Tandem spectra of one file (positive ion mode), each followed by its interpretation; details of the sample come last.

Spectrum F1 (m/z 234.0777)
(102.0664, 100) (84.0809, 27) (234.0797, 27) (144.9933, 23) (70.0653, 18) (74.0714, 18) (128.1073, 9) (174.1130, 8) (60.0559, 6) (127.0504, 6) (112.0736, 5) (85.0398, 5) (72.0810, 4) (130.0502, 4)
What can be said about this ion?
Ion formula probably C7H17NNaO4S+. The call may need more than this one scan. The spectrum may be mixed. It comes off at 1182 s. Collision energy 53.

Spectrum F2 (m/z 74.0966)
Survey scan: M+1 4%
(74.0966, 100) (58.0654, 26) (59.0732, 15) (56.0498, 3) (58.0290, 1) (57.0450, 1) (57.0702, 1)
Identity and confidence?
The ion is C4H12N+. Estimated probability 1.00. It comes off at 1181 s. Collision energy 53.
Fragment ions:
m/z 58.0654 C3H8N+
m/z 74.0966 C4H12N+ precursor
Candidates, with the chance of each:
Tetramethylammonium, C[N+](C)(C)C as [M]+ 0.30
N,N-Dimethylethylamine, CCN(C)C as [M+H]+ 0.09
not listed 0.61

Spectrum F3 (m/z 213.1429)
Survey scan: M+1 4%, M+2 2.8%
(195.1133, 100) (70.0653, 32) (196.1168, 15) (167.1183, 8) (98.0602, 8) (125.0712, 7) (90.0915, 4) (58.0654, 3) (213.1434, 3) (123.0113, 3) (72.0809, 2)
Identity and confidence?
The ion is C10H18N3O2+. What was isolated is the M+1 isotope of that ion. Estimated probability 0.97. It comes off at 1182 s. Collision energy 53.

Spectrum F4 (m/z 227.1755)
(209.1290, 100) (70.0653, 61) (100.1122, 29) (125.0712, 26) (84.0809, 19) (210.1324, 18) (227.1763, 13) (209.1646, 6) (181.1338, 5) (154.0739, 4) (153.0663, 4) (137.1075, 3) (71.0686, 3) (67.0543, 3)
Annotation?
Ion C12H23N2O2+, likely [M+H]+ of C12H22N2O2; structure open. Estimated probability 0.76. The spectrum may be mixed. It comes off at 1174 s. Collision energy 53.
Fragment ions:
m/z 70.0653 C4H8N+
m/z 84.0809 C5H10N+
m/z 100.1122 C6H14N+
m/z 125.0712 C6H9N2O+
m/z 181.1338 C10H17N2O+
m/z 209.1646 C12H21N2O+
m/z 227.1763 C12H23N2O2+ precursor

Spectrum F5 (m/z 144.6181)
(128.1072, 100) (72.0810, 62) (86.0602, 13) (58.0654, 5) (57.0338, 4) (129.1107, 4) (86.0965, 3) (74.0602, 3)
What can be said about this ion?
Unassigned. The spectrum may be mixed. It comes off at 1181 s. Collision energy 53.

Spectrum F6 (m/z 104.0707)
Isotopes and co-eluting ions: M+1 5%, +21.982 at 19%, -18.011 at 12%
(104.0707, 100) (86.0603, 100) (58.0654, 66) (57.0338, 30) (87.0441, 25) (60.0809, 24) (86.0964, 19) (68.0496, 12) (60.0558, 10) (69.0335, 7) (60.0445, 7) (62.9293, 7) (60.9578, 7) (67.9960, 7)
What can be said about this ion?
Tentatively 3-aminoisobutanoic acid, CC(CN)C(=O)O or a related isomer (C4H9NO2, [M+H]+). Estimated probability 0.64. It comes off at 1174 s. Collision energy 53.
Fragment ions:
m/z 57.0338 C3H5O+
m/z 58.0654 C3H8N+
m/z 60.0445 C2H6NO+
m/z 60.0809 C3H10N+
m/z 68.0496 C4H6N+
m/z 69.0335 C4H5O+
m/z 86.0603 C4H8NO+
m/z 87.0441 C4H7O2+
m/z 104.0707 C4H10NO2+ precursor
Candidates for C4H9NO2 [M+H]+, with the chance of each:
3-aminoisobutanoic acid, CC(CN)C(=O)O 0.24
not listed 0.76

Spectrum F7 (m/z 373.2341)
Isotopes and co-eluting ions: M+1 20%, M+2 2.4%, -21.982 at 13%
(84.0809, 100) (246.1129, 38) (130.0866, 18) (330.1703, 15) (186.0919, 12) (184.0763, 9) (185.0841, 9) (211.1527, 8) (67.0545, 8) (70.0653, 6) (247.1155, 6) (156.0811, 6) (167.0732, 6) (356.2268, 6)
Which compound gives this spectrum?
Likely O=C(O)CCCCC(=O)NCCCCCCNC(=O)CCCCC(=O)O (C18H32N2O6, [M+H]+). This scan alone may not settle the call. Estimated probability 0.71. It comes off at 1179 s. Collision energy 53.
Fragment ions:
m/z 67.0545 C5H7+
m/z 70.0653 C4H8N+
m/z 84.0809 C5H10N+
m/z 130.0866 C6H12NO2+
m/z 156.0811 C11H10N+
m/z 184.0763 C12H10NO+
m/z 186.0919 C12H12NO+
Candidates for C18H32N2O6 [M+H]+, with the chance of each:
O=C(O)CCCCC(=O)NCCCCCCNC(=O)CCCCC(=O)O 0.71
not listed 0.29

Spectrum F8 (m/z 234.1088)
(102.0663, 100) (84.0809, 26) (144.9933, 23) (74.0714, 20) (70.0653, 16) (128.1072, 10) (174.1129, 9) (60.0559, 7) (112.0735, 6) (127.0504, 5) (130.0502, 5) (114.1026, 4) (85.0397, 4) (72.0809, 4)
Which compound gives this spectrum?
Ion formula probably C8H16N3O5+. Estimated probability 0.63. The spectrum may be mixed. It comes off at 1182 s. Collision energy 53.
Fragment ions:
m/z 70.0653 C4H8N+
m/z 84.0809 C5H10N+
m/z 85.0397 C3H5N2O+
m/z 102.0663 C3H8N3O+
m/z 114.1026 C5H12N3+
m/z 127.0504 C5H7N2O2+
m/z 128.1072 C7H14NO+
m/z 130.0502 C5H8NO3+

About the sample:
Study organism: Mus musculus
Mass spectrometer: Thermo Q Exactive Orbitrap
Sample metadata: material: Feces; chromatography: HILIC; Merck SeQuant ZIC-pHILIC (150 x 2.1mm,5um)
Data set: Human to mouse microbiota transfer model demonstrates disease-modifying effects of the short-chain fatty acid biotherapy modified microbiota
